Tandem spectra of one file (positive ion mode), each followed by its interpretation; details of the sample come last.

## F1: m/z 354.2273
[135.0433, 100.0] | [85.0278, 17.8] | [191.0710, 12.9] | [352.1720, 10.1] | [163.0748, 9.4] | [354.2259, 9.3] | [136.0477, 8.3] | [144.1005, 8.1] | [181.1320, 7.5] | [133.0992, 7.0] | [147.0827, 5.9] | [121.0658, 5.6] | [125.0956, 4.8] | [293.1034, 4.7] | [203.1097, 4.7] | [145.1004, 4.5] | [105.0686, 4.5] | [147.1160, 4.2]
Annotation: Best ion formula, uncertain: C19H32NO5+. (p = 0.69). It comes off at 210 s.

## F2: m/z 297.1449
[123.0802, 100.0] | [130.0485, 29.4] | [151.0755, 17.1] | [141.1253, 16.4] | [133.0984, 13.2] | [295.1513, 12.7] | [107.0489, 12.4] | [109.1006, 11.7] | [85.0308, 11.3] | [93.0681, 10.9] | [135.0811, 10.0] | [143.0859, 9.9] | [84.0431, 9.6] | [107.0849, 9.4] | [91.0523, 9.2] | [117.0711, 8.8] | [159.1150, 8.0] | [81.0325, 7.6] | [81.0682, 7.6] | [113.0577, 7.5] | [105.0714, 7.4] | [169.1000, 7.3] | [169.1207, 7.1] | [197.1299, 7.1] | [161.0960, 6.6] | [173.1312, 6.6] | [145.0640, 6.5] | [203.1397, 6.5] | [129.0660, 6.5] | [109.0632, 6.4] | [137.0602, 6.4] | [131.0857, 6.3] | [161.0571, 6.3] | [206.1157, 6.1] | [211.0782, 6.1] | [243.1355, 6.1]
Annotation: Fragments with one fitting formula: 130.0485 C5H8NO3+, 123.0802 C8H11O+, 107.0489 C7H7O+. It comes off at 210 s.

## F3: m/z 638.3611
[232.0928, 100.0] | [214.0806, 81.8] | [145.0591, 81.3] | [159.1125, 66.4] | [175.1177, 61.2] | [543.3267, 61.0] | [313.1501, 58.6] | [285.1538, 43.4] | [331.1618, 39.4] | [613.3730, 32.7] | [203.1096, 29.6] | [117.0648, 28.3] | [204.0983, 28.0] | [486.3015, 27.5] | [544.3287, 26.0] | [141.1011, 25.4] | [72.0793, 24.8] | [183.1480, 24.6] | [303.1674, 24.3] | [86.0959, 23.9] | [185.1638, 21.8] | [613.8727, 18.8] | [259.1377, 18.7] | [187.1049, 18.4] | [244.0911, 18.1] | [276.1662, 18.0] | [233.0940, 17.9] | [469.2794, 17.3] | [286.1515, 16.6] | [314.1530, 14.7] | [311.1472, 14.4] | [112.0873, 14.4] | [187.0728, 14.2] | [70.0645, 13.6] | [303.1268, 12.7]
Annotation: Fragments with one fitting formula: 145.0591 C5H9N2O3+, 117.0648 C4H9N2O2+, 86.0959 C5H12N+. Often a marker: 86.0959 (leucine or isoleucine immonium); isomers are possible. It comes off at 211 s.

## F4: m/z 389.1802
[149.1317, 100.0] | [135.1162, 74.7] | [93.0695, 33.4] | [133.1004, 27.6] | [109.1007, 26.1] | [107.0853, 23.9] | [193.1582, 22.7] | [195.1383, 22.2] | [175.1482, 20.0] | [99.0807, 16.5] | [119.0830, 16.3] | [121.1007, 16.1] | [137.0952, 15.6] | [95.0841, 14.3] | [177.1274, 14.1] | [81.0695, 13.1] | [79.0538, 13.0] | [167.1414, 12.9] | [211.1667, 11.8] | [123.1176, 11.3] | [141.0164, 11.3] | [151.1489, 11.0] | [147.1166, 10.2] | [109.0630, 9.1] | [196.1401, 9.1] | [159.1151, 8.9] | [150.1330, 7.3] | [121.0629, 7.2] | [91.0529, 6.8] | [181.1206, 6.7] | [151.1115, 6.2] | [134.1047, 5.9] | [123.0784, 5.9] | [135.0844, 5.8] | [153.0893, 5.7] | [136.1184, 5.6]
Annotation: Best ion formula, uncertain: C18H29O9+. (p = 0.90). It comes off at 213 s.

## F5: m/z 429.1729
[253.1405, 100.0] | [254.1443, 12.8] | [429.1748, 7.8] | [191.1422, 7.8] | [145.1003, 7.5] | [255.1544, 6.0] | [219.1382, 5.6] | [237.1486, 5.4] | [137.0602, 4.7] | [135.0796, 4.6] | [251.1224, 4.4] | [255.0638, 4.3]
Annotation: Mass differences fit C6H8O6 to 253.1405. Composition C18H30NaO10+; not identified further. This scan alone may not settle the call. (p = 0.96). It comes off at 214 s.

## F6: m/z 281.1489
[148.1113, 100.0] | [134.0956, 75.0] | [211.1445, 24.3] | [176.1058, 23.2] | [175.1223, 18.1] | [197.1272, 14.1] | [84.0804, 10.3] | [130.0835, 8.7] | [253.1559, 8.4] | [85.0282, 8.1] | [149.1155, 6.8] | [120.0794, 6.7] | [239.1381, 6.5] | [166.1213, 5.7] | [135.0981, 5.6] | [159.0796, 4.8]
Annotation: Likely formula C14H20N2O4 ([M+H]+, ion C14H21N2O4+). (p = 0.81). It comes off at 215 s.
Chance of each structure for C14H20N2O4 [M+H]+: CC(=O)NC(CCCCn1c(C)ccc1C=O)C(=O)O (in silico), p=0.17 | none of these, p=0.83

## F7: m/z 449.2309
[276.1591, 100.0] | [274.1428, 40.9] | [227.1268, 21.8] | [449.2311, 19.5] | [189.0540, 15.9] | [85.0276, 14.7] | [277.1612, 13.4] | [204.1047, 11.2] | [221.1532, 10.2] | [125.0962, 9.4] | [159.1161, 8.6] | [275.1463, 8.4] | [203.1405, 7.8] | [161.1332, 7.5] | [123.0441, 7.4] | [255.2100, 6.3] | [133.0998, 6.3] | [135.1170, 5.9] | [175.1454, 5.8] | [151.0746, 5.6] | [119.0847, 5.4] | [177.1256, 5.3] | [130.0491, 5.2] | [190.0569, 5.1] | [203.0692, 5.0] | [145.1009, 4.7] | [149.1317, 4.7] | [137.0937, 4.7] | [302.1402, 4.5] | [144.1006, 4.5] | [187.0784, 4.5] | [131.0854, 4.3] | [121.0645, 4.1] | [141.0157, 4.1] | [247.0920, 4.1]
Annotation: Fragments with one fitting formula: 159.1161 C12H15+, 125.0962 C8H13O+, 85.0276 C4H5O2+. It comes off at 220 s.

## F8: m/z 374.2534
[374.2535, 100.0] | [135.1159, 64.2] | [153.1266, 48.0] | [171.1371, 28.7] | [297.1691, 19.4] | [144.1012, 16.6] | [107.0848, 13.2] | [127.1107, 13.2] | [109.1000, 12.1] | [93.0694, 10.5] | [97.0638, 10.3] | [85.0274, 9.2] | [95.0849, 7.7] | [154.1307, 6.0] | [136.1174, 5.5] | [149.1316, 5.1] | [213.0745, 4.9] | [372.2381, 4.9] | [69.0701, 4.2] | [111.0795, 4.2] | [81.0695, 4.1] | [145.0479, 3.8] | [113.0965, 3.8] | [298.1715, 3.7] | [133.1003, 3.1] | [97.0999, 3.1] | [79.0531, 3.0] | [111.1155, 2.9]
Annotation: Likely formula C19H35NO6 ([M+H]+, ion C19H36NO6+). (p = 0.81). It comes off at 221 s.
Chance of each structure for C19H35NO6 [M+H]+: CCCCCC(O)C1CCC(CC(=O)OC(CC(=O)[O-])C[N+](C)(C)C)O1 (in silico), p=0.12 | none of these, p=0.88

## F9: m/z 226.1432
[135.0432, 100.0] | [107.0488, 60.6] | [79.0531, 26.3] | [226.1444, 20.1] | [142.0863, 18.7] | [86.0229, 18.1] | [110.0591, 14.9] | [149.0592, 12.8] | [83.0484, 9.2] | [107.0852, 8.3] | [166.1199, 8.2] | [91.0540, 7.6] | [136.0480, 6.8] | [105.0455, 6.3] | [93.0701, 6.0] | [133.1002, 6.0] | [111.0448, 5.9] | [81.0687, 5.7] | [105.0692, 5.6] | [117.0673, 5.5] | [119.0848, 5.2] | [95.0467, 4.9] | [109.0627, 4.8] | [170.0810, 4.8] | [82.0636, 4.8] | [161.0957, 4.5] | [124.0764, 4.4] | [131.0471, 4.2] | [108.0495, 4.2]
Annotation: Composition C12H20NO3+; not identified further. (p = 0.97). It comes off at 221 s.

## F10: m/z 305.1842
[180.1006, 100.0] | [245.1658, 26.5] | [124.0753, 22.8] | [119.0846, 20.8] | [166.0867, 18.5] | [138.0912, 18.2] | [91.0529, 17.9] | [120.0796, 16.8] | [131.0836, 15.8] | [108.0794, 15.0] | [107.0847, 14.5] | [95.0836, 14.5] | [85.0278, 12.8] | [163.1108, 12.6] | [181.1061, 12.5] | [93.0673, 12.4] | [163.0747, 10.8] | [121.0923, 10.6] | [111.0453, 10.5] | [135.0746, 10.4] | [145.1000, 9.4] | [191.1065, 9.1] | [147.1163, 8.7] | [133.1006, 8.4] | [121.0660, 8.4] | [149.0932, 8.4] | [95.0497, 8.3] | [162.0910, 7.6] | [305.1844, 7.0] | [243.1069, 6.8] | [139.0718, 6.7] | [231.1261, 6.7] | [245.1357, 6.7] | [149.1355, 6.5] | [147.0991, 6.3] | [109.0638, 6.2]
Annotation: Best ion formula, uncertain: C17H25N2O3+. This scan alone may not settle the call. (p = 0.77). It comes off at 222 s.

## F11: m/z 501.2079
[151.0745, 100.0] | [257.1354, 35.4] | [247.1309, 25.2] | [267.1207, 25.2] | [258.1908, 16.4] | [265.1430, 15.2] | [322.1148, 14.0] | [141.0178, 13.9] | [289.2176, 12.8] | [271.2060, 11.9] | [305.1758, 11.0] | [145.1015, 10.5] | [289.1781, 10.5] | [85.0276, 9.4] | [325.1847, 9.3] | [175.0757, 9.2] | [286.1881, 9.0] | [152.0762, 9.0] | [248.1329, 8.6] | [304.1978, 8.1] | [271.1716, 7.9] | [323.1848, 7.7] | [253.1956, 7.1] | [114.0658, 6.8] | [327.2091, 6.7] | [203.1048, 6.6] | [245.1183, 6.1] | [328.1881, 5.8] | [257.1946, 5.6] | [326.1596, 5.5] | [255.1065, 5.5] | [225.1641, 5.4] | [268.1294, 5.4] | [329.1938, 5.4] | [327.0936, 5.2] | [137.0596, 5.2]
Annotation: Fragments with one fitting formula: 141.0178 C6H5O4+, 137.0596 C8H9O2+, 85.0276 C4H5O2+. It comes off at 223 s.

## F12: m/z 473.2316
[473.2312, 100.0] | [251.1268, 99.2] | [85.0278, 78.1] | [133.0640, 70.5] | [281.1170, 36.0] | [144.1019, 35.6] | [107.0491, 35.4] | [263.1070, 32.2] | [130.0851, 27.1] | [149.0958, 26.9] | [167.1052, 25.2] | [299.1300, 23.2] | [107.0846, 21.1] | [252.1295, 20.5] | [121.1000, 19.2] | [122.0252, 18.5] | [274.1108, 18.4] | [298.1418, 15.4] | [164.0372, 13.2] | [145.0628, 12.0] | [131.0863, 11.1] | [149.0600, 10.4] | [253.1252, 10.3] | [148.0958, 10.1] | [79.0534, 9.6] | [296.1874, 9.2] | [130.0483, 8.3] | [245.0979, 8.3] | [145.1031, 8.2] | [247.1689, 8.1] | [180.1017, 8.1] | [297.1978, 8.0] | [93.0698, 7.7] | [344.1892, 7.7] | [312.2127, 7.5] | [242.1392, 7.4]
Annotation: Fragments with one fitting formula: 144.1019 C7H14NO2+, 107.0491 C7H7O+, 85.0278 C4H5O2+. It comes off at 224 s.

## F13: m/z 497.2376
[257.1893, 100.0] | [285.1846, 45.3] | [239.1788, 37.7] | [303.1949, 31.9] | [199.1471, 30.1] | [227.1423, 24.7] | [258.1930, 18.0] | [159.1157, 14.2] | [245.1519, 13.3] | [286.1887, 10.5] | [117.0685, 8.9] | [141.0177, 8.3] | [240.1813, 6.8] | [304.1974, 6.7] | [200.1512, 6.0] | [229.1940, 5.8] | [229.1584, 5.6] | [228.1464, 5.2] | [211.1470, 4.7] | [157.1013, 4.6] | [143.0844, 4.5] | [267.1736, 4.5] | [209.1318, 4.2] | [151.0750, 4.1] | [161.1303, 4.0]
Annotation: Likely formula C25H36O10 ([M+H]+, ion C25H37O10+). (p = 0.88). It comes off at 226 s.

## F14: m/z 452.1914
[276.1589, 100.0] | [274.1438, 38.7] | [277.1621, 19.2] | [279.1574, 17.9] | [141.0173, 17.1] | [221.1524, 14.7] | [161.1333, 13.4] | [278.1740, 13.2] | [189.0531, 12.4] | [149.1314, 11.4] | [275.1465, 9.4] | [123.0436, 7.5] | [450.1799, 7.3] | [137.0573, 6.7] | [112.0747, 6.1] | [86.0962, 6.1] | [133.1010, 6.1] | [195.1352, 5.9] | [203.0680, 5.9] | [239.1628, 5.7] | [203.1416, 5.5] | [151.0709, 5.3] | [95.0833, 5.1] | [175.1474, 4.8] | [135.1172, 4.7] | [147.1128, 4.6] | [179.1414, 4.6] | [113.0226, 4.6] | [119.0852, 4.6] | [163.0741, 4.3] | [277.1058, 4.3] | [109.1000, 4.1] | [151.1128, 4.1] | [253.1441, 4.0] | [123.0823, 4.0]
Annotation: Mass differences fit C6H8O6 to 276.1589. Likely formula C22H29NO9 ([M+H]+, ion C22H30NO9+). This scan alone may not settle the call. (p = 0.80). It comes off at 226 s.

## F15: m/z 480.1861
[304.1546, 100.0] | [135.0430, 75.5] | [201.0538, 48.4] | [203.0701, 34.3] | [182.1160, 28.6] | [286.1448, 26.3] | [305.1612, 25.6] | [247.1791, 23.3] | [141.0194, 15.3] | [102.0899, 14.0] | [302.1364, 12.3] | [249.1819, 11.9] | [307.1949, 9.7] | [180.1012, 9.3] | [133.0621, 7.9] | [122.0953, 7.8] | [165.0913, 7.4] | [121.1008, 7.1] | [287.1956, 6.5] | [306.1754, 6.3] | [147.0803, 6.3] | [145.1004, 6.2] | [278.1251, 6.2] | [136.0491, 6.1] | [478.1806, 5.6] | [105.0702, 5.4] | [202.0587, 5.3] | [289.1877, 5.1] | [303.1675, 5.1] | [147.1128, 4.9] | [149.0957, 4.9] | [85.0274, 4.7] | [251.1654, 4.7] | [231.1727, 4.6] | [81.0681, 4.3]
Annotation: Mass differences fit C6H8O6 to 304.1546. Fragments with one fitting formula: 145.1004 C11H13+, 122.0953 C8H12N+, 121.1008 C9H13+. It comes off at 230 s.

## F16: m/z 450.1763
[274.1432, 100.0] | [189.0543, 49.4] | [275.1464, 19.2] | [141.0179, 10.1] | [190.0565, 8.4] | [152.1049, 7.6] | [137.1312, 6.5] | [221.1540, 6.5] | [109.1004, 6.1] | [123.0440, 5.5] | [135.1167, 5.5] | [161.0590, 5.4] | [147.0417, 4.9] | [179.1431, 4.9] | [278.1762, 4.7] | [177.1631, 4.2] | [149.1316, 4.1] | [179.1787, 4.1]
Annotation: Mass differences fit C6H8O6 to 274.1432. Likely formula C22H27NO9 ([M+H]+, ion C22H28NO9+). This scan alone may not settle the call. (p = 0.87). It comes off at 231 s.
Chance of each structure for C22H27NO9 [M+H]+: O=C(O)C1OC(Oc2cc(C=CC=CC(=O)N3CCCCC3)ccc2O)C(O)C(O)C1O, p=0.16 | O=C(O)C1OC(Oc2ccc(C=CC=CC(=O)N3CCCCC3)cc2O)C(O)C(O)C1O (in silico), p=0.06 | none of these, p=0.78

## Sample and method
Species: Homo sapiens
MS platform: maXis
Material: urine
Treatment: flash freeze
Project: Urine Storage Study 5.16.22
